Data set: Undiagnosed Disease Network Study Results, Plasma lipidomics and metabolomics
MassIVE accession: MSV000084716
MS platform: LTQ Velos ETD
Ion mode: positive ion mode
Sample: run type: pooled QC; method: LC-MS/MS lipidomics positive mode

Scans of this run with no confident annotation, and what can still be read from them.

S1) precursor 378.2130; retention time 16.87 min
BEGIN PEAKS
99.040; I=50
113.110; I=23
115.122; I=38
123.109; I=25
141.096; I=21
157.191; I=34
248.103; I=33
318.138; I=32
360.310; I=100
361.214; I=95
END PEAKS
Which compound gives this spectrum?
Not annotated.

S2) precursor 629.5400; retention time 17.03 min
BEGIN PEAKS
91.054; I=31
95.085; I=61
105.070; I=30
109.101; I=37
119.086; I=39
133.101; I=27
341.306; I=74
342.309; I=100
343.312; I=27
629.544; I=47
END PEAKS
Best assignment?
By mass alone: 133.101 C10H13+, 119.086 C9H11+, 109.101 C8H13+, 105.070 C8H9+, 95.085 C7H11+, 91.054 C7H7+. Possible markers: 91.054 (benzyl or tropylium).

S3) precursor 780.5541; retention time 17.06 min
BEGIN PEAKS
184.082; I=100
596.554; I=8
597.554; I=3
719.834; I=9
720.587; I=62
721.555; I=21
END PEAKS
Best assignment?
Tentative composition C44H79NO8P+. A better scan would help confirm this.

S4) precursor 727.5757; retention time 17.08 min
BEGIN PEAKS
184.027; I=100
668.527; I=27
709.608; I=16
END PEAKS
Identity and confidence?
Tentative composition C41H80N2O6P+. A better scan would help confirm this.

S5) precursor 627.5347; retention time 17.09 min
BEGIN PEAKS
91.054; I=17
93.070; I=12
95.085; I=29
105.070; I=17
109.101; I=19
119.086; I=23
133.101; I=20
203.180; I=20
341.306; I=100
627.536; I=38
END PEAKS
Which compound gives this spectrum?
Tentative composition C41H71O4+.
Assigned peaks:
  m/z 627.536 precursor
  m/z 341.306 C21H41O3+
  m/z 203.180 C15H23+
  m/z 133.101 C10H13+
  m/z 119.086 C9H11+
  m/z 109.101 C8H13+
  m/z 105.070 C8H9+
  m/z 95.085 C7H11+
  m/z 93.070 C7H9+
  m/z 91.054 C7H7+

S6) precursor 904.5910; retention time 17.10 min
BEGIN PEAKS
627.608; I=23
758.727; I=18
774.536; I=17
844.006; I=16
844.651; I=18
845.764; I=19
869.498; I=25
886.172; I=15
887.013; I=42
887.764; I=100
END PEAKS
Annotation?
Tentative composition C47H87NO13P+. Some main peaks are unassigned, so the spectrum may be mixed.

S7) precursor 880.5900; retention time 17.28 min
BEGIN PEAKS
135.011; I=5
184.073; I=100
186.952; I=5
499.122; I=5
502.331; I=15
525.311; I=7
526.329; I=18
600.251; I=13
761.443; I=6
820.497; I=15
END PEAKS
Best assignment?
Tentative composition C45H87NO13P+. A better scan would help confirm this.
Assigned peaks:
  m/z 502.331 C26H49NO6P+
  m/z 184.073 C5H15NO4P+

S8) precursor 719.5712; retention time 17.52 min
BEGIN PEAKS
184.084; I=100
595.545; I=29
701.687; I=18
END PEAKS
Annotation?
C39H80N2O7P+; most likely C39H79N2O7P as [M+H]+. No structure assigned. A better scan would help confirm this.
Assigned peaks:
  m/z 184.084 C8H12N2O3+•
